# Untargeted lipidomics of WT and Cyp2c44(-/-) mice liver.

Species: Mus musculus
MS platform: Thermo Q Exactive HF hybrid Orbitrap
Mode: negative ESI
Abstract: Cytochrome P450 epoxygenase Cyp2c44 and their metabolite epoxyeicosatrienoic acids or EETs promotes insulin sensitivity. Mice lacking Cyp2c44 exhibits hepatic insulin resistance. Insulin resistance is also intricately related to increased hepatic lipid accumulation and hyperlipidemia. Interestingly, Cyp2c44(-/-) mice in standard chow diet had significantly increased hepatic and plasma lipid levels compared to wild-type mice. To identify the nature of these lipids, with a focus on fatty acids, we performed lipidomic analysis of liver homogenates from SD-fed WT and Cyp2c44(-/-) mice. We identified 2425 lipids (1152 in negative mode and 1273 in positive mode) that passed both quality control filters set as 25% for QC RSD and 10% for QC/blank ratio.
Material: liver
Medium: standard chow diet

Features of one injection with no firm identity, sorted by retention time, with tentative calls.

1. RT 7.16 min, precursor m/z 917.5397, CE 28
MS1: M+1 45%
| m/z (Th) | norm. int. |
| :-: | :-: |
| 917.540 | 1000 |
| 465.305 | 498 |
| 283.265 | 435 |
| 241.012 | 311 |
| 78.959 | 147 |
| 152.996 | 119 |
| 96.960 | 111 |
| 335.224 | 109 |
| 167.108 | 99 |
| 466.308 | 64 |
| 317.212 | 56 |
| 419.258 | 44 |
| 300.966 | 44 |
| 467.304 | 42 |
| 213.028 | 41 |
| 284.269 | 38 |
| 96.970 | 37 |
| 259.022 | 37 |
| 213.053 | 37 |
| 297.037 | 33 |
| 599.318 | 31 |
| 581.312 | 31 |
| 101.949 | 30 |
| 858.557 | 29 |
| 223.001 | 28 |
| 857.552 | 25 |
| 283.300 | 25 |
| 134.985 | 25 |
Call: The ion is C47H82O15P-. Class: Glycerophospholipids. Confidence 0.97.
Fragment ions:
917.540 precursor
599.318 C27H52O12P-
581.312 C27H50O11P-
335.224 C20H31O4-
317.212 C20H29O3-
297.037 C9H14O9P-
283.300 C19H39O-
283.265 C18H35O2-
259.022 C6H12O9P-
241.012 C6H10O8P-
213.053 C6H14O6P-
167.108 C10H15O2-
152.996 C3H6O5P-
134.985 C3H4O4P-
96.970 H2O4P-
78.959 O3P-

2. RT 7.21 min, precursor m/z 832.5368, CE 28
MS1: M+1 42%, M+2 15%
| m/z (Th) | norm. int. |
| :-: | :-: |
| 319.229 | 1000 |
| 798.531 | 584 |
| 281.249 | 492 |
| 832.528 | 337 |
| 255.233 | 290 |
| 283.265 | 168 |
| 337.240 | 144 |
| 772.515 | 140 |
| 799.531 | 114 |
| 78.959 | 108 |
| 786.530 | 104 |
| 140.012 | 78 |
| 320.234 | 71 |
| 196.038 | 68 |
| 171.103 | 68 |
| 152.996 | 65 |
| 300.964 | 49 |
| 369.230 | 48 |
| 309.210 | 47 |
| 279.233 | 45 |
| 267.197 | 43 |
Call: Mass differences fit CH2O2 to 786.530, C2H4O2 to 772.515. Low-mass fragments fit 171.103 C9H15O3-.

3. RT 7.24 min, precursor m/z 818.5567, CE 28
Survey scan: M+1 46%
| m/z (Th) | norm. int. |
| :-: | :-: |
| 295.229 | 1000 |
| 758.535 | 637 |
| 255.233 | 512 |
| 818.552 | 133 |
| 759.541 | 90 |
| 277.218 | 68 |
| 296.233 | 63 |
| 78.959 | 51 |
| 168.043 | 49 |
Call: A weak lead: PC 34:2;O, C42H80NO9P, [M+HCOO]-. Confidence 0.70.
Fragment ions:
818.552 precursor
758.535 C41H77NO9P- loss of C2H4O2
295.229 C18H31O3-
277.218 C18H29O2-
255.233 C16H31O2-
168.043 C4H11NO4P-
78.959 O3P-

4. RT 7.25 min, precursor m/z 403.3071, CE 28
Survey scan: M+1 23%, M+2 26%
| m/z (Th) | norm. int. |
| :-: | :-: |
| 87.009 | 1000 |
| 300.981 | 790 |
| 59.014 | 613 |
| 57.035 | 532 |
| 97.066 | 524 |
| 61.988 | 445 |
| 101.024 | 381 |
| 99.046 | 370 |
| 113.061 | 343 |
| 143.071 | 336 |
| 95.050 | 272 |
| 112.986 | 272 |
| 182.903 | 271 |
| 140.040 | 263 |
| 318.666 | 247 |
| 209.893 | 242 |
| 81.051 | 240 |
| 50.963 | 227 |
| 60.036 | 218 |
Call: Best ion formula, uncertain: C22H43O6-. Confidence 0.68.
Fragment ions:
143.071 C7H11O3-
113.061 C6H9O2-
101.024 C4H5O3-
99.046 C5H7O2-
97.066 C6H9O-
95.050 C6H7O-
87.009 C3H3O3-
59.014 C2H3O2-
57.035 C3H5O-

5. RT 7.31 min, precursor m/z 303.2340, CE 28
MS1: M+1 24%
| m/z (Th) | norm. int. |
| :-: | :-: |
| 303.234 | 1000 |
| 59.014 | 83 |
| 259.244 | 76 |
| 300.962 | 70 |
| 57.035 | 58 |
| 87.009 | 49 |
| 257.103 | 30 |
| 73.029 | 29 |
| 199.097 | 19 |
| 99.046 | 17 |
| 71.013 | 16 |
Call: A weak lead: FA 20:4, C20H32O2, [M-H]-. A better scan would help confirm this. Confidence 0.56.
Fragment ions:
303.234 precursor
259.244 C19H31- loss of CO2
99.046 C5H7O2-
73.029 C3H5O2-
71.013 C3H3O2-
59.014 C2H3O2-
57.035 C3H5O-

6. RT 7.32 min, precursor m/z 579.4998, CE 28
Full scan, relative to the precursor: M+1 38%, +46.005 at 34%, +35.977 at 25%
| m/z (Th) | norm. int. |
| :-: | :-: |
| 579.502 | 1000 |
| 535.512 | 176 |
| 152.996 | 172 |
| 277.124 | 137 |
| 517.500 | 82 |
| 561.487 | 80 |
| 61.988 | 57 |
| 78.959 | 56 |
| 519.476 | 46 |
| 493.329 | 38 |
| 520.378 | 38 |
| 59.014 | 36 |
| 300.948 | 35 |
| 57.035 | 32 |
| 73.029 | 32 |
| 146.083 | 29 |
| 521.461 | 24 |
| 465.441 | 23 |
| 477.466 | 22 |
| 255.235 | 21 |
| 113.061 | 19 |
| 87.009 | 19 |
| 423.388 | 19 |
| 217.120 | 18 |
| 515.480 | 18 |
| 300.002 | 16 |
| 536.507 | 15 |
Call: Best ion formula, uncertain: C36H67O5-. The call may need more than this one scan.

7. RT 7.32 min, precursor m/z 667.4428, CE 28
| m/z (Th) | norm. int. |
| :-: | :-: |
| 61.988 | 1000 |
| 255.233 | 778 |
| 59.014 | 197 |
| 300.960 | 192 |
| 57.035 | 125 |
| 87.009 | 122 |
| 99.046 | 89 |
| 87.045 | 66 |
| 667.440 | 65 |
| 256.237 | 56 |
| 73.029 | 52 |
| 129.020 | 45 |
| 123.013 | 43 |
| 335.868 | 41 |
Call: Low-mass fragments fit 99.046 C5H7O2-, 87.045 C4H7O2-, 87.009 C3H3O3-, 73.029 C3H5O2-, 59.014 C2H3O2-, 57.035 C3H5O-. The spectrum may be mixed.

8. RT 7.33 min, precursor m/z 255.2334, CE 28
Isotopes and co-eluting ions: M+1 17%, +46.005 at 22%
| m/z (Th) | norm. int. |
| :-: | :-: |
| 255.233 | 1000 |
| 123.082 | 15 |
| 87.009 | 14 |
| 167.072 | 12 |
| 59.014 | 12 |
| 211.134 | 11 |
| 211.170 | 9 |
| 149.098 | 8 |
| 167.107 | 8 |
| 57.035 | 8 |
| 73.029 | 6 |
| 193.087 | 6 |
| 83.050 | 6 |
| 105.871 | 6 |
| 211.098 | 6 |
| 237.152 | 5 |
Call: The ion is C16H31O2-. Possibly formed in the source.

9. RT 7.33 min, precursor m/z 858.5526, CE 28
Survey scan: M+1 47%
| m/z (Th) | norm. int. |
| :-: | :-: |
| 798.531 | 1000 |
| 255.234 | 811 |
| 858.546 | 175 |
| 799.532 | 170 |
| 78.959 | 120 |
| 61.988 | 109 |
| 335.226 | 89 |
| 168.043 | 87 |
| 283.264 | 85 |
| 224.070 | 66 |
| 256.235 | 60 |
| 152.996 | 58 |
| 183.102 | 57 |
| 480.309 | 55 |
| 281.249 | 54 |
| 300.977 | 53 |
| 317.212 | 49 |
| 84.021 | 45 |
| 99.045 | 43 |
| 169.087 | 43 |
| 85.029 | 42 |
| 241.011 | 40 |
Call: Best ion formula, uncertain: C45H81NO12P-. A better scan would help confirm this. Confidence 0.79.
Fragment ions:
858.546 precursor
798.531 C43H77NO10P- loss of C2H4O2
480.309 C23H47NO7P-
317.212 C20H29O3-
300.977 C10H6O9P-
283.264 C18H35O2-
281.249 C18H33O2-
255.234 C16H31O2-
241.011 C6H10O8P-
224.070 C7H15NO5P-
183.102 C10H15O3-
169.087 C9H13O3-
168.043 C4H11NO4P-
152.996 C3H6O5P-
99.045 C5H7O2-
85.029 C4H5O2-
78.959 O3P-

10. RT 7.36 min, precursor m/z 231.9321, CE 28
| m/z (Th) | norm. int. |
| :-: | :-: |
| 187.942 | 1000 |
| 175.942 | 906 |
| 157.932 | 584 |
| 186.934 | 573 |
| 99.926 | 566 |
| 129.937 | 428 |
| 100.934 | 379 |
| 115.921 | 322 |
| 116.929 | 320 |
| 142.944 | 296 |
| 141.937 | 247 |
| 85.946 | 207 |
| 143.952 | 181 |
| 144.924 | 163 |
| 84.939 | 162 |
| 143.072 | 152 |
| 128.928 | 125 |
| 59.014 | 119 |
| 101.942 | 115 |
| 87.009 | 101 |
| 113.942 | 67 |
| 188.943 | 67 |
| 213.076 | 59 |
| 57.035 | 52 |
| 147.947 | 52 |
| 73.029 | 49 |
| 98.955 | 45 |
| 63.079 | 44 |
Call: Likely inorganic or metal-containing ion. Confidence 0.80.

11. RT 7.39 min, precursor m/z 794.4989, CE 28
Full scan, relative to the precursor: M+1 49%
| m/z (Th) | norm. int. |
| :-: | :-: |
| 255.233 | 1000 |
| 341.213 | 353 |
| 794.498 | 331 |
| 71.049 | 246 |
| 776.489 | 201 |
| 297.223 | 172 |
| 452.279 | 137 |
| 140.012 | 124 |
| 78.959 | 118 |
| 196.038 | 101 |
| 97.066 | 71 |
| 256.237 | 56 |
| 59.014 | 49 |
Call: C43H73NO10P-; most likely C43H74NO10P as [M-H]-. No structure assigned. Confidence 0.99.
Fragment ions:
794.498 precursor
776.489 C43H71NO9P- loss of H2O
452.279 C21H43NO7P-
341.213 C22H29O3-
297.223 C21H29O-
255.233 C16H31O2-
196.038 C5H11NO5P-
140.012 C2H7NO4P-
97.066 C6H9O-
78.959 O3P-
71.049 C4H7O-
59.014 C2H3O2-

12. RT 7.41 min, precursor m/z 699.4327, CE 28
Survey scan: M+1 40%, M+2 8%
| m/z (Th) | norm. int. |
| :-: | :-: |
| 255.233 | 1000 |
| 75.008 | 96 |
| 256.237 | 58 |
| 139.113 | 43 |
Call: Best ion formula, uncertain: C37H63O12-. Confidence 0.51.
Fragment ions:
255.233 C16H31O2-
139.113 C9H15O-
75.008 C2H3O3-

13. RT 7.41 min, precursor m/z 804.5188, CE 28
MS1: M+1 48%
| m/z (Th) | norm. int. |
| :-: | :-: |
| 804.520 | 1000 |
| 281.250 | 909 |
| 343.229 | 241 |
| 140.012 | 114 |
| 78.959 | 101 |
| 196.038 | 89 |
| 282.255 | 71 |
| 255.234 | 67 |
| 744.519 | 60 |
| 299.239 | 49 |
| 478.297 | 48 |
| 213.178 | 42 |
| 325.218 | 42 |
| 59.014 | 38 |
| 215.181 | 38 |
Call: The ion is C45H75NO9P-.

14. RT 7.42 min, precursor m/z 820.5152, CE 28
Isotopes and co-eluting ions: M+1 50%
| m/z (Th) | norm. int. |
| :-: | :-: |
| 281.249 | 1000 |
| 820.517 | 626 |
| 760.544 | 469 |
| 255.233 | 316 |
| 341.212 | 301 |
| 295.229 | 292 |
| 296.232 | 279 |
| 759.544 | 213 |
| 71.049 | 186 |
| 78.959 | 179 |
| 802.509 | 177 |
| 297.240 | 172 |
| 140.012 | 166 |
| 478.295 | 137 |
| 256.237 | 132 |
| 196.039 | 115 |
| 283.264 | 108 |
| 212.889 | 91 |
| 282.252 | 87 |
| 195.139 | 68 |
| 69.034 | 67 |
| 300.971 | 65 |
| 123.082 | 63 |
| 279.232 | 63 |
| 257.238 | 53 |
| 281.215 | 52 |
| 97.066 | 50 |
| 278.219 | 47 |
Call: A weak lead: PE 38:4;O2, C43H78NO10P, [M+Na-2H]-. This ion alone may not settle the call. Confidence 0.66.
Fragment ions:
820.517 precursor
341.212 C22H29O3-
295.229 C18H31O3-
283.264 C18H35O2-
281.249 C18H33O2-
279.232 C16H32NaO2-
255.233 C16H31O2-
195.139 C12H19O2-
123.082 C8H11O-
97.066 C6H9O-
78.959 O3P-
71.049 C4H7O-

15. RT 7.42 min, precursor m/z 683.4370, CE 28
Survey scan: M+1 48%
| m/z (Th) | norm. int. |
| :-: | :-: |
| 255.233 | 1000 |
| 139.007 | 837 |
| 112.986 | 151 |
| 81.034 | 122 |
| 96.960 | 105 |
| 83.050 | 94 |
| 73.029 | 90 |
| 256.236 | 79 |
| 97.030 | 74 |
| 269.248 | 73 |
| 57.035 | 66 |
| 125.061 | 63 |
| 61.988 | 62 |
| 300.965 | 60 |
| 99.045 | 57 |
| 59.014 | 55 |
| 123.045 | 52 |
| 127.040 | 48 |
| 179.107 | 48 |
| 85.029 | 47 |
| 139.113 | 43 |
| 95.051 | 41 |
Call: Low-mass fragments fit 99.045 C5H7O2-, 97.030 C5H5O2-, 59.014 C2H3O2-, 57.035 C3H5O-.

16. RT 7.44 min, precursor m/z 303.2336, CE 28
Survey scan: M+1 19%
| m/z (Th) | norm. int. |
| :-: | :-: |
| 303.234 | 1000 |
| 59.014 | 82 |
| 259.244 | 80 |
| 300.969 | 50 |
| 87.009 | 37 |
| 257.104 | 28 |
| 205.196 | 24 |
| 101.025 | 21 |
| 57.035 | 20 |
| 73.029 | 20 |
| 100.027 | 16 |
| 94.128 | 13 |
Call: Best ion formula, uncertain: C20H31O2-. A better scan would help confirm this. Confidence 0.87.
Fragment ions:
303.234 precursor
259.244 C19H31- loss of CO2
205.196 C15H25- loss of C5H6O2
73.029 C3H5O2-
59.014 C2H3O2-
57.035 C3H5O-

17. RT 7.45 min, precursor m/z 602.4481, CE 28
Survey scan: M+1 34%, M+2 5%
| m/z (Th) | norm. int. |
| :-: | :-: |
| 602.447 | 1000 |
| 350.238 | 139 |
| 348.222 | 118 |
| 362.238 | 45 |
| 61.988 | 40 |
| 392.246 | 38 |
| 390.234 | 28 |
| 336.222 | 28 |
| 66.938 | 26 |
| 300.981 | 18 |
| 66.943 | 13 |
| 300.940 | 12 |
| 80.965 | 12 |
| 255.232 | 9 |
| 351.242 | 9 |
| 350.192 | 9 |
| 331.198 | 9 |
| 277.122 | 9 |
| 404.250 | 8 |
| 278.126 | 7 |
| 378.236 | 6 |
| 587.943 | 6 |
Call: Best ion formula, uncertain: C33H64NO6S-. Confidence 0.51.
Fragment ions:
602.447 precursor
392.246 C19H38NO5S-
390.234 C19H36NO5S-
362.238 C18H36NO4S-
350.238 C17H36NO4S-
348.222 C17H34NO4S-
336.222 C16H34NO4S-
255.232 C16H31O2-
80.965 HO3S-

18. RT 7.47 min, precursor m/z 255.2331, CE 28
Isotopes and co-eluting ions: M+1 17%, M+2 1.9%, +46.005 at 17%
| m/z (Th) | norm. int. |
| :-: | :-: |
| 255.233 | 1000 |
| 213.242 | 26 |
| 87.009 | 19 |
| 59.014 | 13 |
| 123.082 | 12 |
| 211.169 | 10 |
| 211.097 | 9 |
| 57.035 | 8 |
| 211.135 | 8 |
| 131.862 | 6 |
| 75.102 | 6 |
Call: Best ion formula, uncertain: C16H31O2-. Possibly formed in the source.

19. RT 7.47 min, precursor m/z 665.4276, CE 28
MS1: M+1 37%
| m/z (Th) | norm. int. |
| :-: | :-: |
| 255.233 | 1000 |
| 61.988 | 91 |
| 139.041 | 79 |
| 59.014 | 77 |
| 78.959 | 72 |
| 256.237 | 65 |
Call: C37H61O10-; most likely C36H60O8 as [M+HCOO]-. No structure assigned. Confidence 0.73.
Fragment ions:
255.233 C16H31O2-
139.041 C7H7O3-
59.014 C2H3O2-
